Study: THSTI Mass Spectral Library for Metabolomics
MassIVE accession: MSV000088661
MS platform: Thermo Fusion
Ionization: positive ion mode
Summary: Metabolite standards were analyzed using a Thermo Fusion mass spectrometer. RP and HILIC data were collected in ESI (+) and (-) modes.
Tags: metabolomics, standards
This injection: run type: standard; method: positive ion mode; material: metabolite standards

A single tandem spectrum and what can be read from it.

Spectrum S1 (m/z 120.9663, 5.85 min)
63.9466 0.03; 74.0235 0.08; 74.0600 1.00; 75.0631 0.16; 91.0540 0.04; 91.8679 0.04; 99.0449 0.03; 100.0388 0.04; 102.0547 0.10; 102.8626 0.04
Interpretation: Unknown.
